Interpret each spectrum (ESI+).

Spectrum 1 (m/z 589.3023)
m/z = 299.1393, I = 0.22, annotation = C17H19N2O3+
m/z = 346.1911, I = 0.08, annotation = C22H24N3O+
m/z = 348.2120, I = 0.05, annotation = C15H30N3O6+
m/z = 392.1916, I = 0.05
m/z = 407.2201, I = 0.08
m/z = 421.2371, I = 0.17
m/z = 447.2203, I = 0.07, annotation = C28H31O5+
m/z = 448.2195, I = 0.07
m/z = 464.2179, I = 0.67, annotation = C26H30N3O5+
m/z = 465.2261, I = 0.52, annotation = C28H33O6+
m/z = 466.2333, I = 1.00, annotation = C26H32N3O5+
m/z = 467.2370, I = 0.18
m/z = 468.2357, I = 0.05
m/z = 589.2983, I = 0.12, annotation = C33H41N4O6+ precursor
Call: Likely formula C33H40N4O6 ([M+H]+, ion C33H41N4O6+). Likely class: Tetrapyrroles and derivatives. Retention time: 4.7 min.
Possible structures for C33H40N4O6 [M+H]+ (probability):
CC=C1C(=CC2=NC(=Cc3[nH]c(CC4NC(=O)C(CC)=C4C)c(C)c3CCC(=O)O)C(CCC(=O)O)=C2C)NC(=O)C1C (in silico): 13%
something else: 87%

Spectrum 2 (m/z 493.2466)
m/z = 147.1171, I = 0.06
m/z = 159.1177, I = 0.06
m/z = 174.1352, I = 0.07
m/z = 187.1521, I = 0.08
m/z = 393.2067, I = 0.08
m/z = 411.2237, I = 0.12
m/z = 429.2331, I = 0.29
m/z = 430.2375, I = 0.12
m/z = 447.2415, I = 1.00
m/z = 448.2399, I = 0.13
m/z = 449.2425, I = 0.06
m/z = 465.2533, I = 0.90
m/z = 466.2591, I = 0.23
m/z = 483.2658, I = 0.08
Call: Tentative formulas, best first: C24H37N4O5S+, score 0.09. Mass differences fit CO to 465.2533, CH2O2 to 447.2415, CH2O2 + H2O to 429.2331. Fragments with one fitting formula: 159.1177 C12H15+, 147.1171 C11H15+. Retention time: 4.9 min.

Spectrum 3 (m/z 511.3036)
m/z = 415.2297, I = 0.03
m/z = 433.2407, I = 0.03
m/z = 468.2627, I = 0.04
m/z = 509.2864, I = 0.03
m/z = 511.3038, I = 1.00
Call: Ion formula C29H44NaO6+; adduct and structure open. A better scan would help confirm this. Retention time: 4.9 min.

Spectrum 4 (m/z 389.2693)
m/z = 133.1020, I = 0.48, annotation = C10H13+
m/z = 135.1183, I = 0.29, annotation = C10H15+
m/z = 145.1023, I = 0.27, annotation = C11H13+
m/z = 147.1166, I = 0.35, annotation = C11H15+
m/z = 159.1177, I = 0.77, annotation = C12H15+
m/z = 161.1340, I = 0.26, annotation = C12H17+
m/z = 173.1328, I = 0.26, annotation = C13H17+
m/z = 195.1393, I = 0.21, annotation = C12H19O2+
m/z = 199.1486, I = 0.25, annotation = C15H19+
m/z = 213.1640, I = 0.19, annotation = C16H21+
m/z = 337.2542, I = 0.30
m/z = 355.2642, I = 1.00
m/z = 356.2667, I = 0.19
m/z = 373.2752, I = 0.27
Call: Ion formula C24H37O4+; adduct and structure open. Likely class: Steroids and steroid derivatives. Retention time: 5.0 min.

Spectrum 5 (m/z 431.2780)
m/z = 159.1156, I = 0.05
m/z = 161.1328, I = 0.11, annotation = C12H17+
m/z = 163.1158, I = 0.04
m/z = 173.1322, I = 0.04, annotation = C13H17+
m/z = 429.2610, I = 0.15
m/z = 431.2761, I = 1.00, annotation = C24H40NaO5+ precursor
Call: Ion formula C24H40NaO5+; adduct and structure open. A better scan would help confirm this. Retention time: 5.0 min.

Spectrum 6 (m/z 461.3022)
m/z = 84.0820, I = 0.20, annotation = C5H10N+
m/z = 130.0873, I = 0.23, annotation = C6H12NO2+
m/z = 166.1597, I = 0.12, annotation = C11H20N+
m/z = 183.1840, I = 0.10
m/z = 192.1397, I = 0.11, annotation = C12H18NO+
m/z = 208.0981, I = 0.26, annotation = C11H14NO3+
m/z = 255.1719, I = 0.22, annotation = C13H23N2O3+
m/z = 274.1448, I = 1.00, annotation = C16H20NO3+
m/z = 275.1479, I = 0.09
m/z = 291.1689, I = 0.09
m/z = 337.1760, I = 1.00, annotation = C17H25N2O5+
m/z = 338.1820, I = 0.29
m/z = 377.2385, I = 0.12, annotation = C25H31NO2+•
m/z = 393.2353, I = 0.20
Call: Likely formula C26H40N2O5 ([M+H]+, ion C26H41N2O5+). Retention time: 5.0 min.

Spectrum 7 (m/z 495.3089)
m/z = 95.0856, I = 0.06, annotation = C7H11+
m/z = 429.2595, I = 0.05, annotation = C24H38NaO5+ (loss of C5H6)
m/z = 433.2358, I = 0.06
m/z = 451.2452, I = 0.11, annotation = C26H36NaO5+ (loss of C3H8)
m/z = 495.3093, I = 1.00, annotation = C29H44NaO5+ precursor
Call: Likely formula C29H44O5 ([M+Na]+, ion C29H44NaO5+). Another ion of the same compound would help confirm this. Retention time: 5.2 min.

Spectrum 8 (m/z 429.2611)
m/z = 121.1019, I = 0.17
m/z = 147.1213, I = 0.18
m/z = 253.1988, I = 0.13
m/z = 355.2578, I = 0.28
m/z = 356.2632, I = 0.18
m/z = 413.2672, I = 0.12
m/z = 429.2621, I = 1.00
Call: Tentative composition C26H37O5+. A better scan would help confirm this. Retention time: 5.2 min.

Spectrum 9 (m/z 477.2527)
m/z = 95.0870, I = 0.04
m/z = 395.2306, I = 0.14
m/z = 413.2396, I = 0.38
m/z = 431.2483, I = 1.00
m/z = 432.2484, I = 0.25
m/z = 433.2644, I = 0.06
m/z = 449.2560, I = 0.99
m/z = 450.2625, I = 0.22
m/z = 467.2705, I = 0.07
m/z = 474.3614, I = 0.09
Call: Mass differences fit CH2O2 to 431.2483, CH2O2 + H2O to 413.2396. Retention time: 5.4 min.

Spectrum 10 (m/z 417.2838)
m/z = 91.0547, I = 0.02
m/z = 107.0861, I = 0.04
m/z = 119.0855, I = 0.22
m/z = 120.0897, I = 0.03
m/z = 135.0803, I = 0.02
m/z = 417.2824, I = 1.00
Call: Fragments with one fitting formula: 119.0855 C9H11+, 107.0861 C8H11+, 91.0547 C7H7+. Retention time: 5.8 min.

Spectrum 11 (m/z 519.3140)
m/z = 229.1448, I = 0.01, annotation = C12H21O4+
m/z = 461.3093, I = 0.16
m/z = 462.3140, I = 0.03
m/z = 463.3184, I = 0.02
m/z = 519.3137, I = 1.00, annotation = C24H48NaO10+ precursor
Call: Tentatively CCCCCCCCOCCOCCOCCOCCOCCOCCOCCOCC(=O)O (C24H48O10, [M+Na]+). Likely class: Carboxylic acids and derivatives. Retention time: 5.9 min.
Possible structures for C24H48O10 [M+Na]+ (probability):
CCCCCCCCOCCOCCOCCOCCOCCOCCOCCOCC(=O)O: 60%
something else: 40%

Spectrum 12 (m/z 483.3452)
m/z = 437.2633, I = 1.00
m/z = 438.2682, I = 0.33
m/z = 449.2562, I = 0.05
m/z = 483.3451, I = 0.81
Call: Ion formula C29H48NaO4+; adduct and structure open. Another ion of the same compound would help confirm this. Much of the strong signal is not assigned to this ion. Retention time: 6.0 min.

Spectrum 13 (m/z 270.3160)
m/z = 102.1256, I = 0.03
m/z = 186.2225, I = 0.40, annotation = C12H28N+ (loss of C6H12)
m/z = 270.3166, I = 1.00, annotation = C18H40N+ precursor
Call: Ion formula C18H40N+; adduct and structure open. Retention time: 6.2 min.

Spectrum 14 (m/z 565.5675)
m/z = 281.2956, I = 0.17, annotation = C18H37N2+
m/z = 282.2802, I = 1.00, annotation = C18H36NO+
m/z = 283.2833, I = 0.20
m/z = 299.3062, I = 0.24, annotation = C18H39N2O+
m/z = 300.3121, I = 0.05
m/z = 309.3268, I = 0.12, annotation = C20H41N2+
m/z = 310.3120, I = 0.94, annotation = C20H40NO+
m/z = 311.3138, I = 0.19
m/z = 327.3386, I = 0.17, annotation = C20H43N2O+
m/z = 565.5654, I = 0.06, annotation = C36H73N2O2+ precursor
Call: Likely N-[2-(hexadecanoylamino)ethyl]octadecanamide, CCCCCCCCCCCCCCCCCC(=O)NCCNC(=O)CCCCCCCCCCCCCCC or a close isomer (C36H72N2O2, [M+H]+). Likely class: Fatty Acyls. Retention time: 9.6 min.
Possible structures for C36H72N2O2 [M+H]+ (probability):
N-[2-(hexadecanoylamino)ethyl]octadecanamide, CCCCCCCCCCCCCCCCCC(=O)NCCNC(=O)CCCCCCCCCCCCCCC: 73%
something else: 27%

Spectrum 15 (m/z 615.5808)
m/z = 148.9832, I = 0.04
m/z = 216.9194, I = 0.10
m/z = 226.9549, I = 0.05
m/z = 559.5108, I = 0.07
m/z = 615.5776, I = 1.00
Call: Likely inorganic or metal-containing ion. A better scan would help confirm this. Retention time: 11.7 min.

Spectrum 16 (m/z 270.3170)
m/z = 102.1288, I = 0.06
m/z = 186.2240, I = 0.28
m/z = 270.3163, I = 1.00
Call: Ion formula C18H40N+; adduct and structure open. A better scan would help confirm this. Retention time: 12.2 min.

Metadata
Organism or sample type: Mus musculus
Instrument: maXis
Preparation in this study: Extraction with 50% MeOH containing sulfamethazine, resuspended in 50% MeOH; C18 reversed-phase UHPLC, Bruker maXis Impact, positive mode LC-MS/MS.
Sample metadata: latitude and longitude as deposited: 34.15 N, 118.14 W; genotype: TH-Cre; extract: 50% methanol; method: C18 UHPLC maXis positive; time: post-injection day 5; material: fecal pellet; treatment: DREADD stimulation
Study: Caltech - Metabolomics Mouse Gut Samples
MassIVE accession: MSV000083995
